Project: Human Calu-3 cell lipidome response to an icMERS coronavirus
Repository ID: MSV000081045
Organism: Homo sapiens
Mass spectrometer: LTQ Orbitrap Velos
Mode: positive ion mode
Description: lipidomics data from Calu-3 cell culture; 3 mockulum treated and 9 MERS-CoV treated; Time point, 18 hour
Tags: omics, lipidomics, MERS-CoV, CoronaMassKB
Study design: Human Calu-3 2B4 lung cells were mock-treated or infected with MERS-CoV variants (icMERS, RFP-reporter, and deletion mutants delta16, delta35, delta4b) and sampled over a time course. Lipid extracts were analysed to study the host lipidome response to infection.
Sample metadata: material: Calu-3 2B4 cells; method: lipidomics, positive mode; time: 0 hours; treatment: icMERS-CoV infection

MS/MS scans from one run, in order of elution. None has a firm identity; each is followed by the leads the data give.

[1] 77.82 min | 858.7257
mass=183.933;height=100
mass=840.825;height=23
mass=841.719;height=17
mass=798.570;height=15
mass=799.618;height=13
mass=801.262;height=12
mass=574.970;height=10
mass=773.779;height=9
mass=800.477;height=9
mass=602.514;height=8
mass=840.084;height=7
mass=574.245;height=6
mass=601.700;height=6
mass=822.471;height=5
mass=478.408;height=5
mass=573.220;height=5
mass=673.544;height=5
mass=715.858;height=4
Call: Best ion formula, uncertain: C50H101NO7P+. This ion alone may not settle the call. Much of the strong signal is not assigned to this ion.

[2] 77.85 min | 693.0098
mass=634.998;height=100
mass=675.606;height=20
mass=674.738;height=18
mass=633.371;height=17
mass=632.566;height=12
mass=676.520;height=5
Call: Likely inorganic or metal-containing ion. A better scan would help confirm this.

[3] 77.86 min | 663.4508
mass=495.265;height=100 <C30H40O4P+>
mass=551.327;height=73 <C34H48O4P+>
mass=607.389;height=21 <C38H56O4P+>
mass=439.202;height=13 <C26H32O4P+>
Call: [M+H]+ of C42H63O4P; best candidate, uncertain: Tris(2,4-di-tert-butylphenyl)phosphate, CC(C)(C)c1ccc(OP(=O)(Oc2ccc(C(C)(C)C)cc2C(C)(C)C)Oc2ccc(C(C)(C)C)cc2C(C)(C)C)c(C(C)(C)C)c1. Class: Organic phosphoric acids and derivatives.
Candidates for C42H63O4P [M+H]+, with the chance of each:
  Tris(2,4-di-tert-butylphenyl)phosphate, CC(C)(C)c1ccc(OP(=O)(Oc2ccc(C(C)(C)C)cc2C(C)(C)C)Oc2ccc(C(C)(C)C)cc2C(C)(C)C)c(C(C)(C)C)c1: 54%
  tris(3,5-ditert-butylphenyl) phosphate, CC(C)(C)c1cc(OP(=O)(Oc2cc(C(C)(C)C)cc(C(C)(C)C)c2)Oc2cc(C(C)(C)C)cc(C(C)(C)C)c2)cc(C(C)(C)C)c1: 4%
  something else: 42%

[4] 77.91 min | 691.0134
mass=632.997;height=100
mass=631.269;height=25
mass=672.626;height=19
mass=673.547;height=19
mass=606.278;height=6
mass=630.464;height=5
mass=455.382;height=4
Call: Likely inorganic or metal-containing ion. A better scan would help confirm this.

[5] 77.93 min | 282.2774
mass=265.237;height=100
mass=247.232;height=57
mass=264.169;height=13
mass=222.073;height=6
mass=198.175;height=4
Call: Best ion formula, uncertain: C18H36NO+. Much of the strong signal is not assigned to this ion.

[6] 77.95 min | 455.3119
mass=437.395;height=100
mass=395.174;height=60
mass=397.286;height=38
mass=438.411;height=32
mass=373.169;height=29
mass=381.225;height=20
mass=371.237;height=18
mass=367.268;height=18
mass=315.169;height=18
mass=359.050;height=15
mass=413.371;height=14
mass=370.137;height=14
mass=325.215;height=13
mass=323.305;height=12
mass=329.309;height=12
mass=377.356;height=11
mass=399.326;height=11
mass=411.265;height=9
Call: Best ion formula, uncertain: C27H44NaO4+. This ion alone may not settle the call.

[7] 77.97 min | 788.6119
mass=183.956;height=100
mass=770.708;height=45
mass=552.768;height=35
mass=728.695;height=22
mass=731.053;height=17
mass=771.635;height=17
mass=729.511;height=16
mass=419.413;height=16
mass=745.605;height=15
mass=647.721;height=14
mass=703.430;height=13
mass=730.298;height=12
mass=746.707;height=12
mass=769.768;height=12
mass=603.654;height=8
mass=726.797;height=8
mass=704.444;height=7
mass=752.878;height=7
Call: Tentatively the lipid PC 36:1 (C44H86NO8P, [M+H]+).

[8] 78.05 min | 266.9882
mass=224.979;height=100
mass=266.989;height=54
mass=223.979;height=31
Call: Likely inorganic or metal-containing ion.

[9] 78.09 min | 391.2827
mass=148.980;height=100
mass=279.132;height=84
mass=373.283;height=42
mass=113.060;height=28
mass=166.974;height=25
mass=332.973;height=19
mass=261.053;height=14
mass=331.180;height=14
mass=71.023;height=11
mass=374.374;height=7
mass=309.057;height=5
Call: Best ion formula, uncertain: C24H39O4+. Much of the strong signal is not assigned to this ion.

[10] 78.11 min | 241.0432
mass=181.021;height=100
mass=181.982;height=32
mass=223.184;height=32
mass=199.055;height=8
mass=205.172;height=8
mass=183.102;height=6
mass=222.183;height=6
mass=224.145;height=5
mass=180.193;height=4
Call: Likely inorganic or metal-containing ion. A better scan would help confirm this.

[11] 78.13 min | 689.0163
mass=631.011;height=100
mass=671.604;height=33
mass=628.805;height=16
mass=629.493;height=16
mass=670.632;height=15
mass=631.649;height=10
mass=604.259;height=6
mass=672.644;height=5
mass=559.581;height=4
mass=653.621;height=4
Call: Likely inorganic or metal-containing ion. A better scan would help confirm this.

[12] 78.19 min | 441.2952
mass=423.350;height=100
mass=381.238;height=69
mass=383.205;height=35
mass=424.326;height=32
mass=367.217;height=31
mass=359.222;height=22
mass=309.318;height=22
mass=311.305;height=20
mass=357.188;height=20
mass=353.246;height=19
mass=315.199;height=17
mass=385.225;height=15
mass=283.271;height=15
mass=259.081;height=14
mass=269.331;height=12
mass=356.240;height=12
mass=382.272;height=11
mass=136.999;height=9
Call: Best ion formula, uncertain: C26H42NaO4+. This ion alone may not settle the call.

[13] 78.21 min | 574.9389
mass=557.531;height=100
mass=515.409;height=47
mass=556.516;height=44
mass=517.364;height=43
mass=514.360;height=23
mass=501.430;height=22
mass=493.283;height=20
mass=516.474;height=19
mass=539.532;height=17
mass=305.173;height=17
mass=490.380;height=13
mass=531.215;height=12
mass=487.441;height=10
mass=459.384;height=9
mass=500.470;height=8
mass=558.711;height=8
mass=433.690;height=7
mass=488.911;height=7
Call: Likely inorganic or metal-containing ion. A better scan would help confirm this.

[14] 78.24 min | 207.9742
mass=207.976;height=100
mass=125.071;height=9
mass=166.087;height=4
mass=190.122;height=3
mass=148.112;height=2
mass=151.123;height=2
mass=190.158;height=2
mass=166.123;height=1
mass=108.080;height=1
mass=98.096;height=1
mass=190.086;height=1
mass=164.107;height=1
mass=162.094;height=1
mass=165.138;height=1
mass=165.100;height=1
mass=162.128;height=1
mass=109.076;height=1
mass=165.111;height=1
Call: Unknown.

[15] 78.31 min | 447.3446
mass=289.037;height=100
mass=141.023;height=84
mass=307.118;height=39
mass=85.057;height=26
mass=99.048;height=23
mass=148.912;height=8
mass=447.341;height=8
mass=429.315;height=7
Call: Best ion formula, uncertain: C28H47O4+. A better scan would help confirm this. Much of the strong signal is not assigned to this ion.

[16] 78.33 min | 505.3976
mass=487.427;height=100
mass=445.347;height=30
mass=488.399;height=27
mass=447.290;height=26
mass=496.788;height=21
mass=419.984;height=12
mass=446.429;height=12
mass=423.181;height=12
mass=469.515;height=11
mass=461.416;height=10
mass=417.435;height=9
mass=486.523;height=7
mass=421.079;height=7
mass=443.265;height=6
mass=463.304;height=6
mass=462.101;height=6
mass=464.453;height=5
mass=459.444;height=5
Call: Best ion formula, uncertain: C30H53N2O4+. A better scan would help confirm this.

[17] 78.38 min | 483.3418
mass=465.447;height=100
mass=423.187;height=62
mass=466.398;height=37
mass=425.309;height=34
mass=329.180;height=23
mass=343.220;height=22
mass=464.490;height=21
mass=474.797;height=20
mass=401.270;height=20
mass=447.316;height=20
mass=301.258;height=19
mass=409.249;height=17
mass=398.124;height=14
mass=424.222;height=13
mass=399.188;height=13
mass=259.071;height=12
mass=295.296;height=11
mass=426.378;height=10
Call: Best ion formula, uncertain: C29H48NaO4+. A better scan would help confirm this.

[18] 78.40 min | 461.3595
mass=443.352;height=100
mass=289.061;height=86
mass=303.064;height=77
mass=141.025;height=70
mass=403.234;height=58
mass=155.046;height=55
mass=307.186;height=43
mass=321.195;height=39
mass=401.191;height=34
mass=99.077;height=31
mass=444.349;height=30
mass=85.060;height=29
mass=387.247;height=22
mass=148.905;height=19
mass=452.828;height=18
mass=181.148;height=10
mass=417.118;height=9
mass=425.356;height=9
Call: Best ion formula, uncertain: C29H49O4+. Much of the strong signal is not assigned to this ion.

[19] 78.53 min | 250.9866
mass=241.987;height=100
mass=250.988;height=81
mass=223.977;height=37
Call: Likely inorganic or metal-containing ion.

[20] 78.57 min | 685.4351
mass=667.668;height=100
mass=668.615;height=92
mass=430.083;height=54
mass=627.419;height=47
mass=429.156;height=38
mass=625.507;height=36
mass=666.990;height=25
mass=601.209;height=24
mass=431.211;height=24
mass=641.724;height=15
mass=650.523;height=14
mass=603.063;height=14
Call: Best ion formula, uncertain: C42H63NaO4P+. This ion alone may not settle the call.

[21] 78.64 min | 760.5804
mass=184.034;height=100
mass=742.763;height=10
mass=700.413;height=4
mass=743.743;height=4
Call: Best ion formula, uncertain: C42H83NO8P+.

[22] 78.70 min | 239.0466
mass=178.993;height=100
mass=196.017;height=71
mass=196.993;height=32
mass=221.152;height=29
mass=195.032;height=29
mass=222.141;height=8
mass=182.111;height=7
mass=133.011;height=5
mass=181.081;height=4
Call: Likely inorganic or metal-containing ion. A better scan would help confirm this.

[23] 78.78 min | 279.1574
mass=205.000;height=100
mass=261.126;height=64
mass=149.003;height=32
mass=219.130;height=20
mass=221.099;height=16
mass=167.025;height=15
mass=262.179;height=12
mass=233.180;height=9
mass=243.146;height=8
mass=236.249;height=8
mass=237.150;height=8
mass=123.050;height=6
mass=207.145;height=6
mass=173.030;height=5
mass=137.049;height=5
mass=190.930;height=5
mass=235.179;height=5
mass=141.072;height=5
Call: The ion is C16H23O4+. A better scan would help confirm this. Much of the strong signal is not assigned to this ion.

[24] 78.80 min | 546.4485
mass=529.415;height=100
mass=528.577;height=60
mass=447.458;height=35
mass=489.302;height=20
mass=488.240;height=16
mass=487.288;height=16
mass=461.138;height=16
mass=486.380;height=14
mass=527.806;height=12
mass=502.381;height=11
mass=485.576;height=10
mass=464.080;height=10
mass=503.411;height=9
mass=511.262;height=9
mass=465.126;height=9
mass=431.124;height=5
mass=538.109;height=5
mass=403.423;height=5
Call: Best ion formula, uncertain: C34H60NO4+.

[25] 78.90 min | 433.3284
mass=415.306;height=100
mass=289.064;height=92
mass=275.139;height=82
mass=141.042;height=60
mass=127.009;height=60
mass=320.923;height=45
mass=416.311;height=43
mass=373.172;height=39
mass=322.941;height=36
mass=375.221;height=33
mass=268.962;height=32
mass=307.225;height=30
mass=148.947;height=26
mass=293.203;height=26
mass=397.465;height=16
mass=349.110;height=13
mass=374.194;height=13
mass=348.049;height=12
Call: Best ion formula, uncertain: C27H45O4+. A better scan would help confirm this. Much of the strong signal is not assigned to this ion.
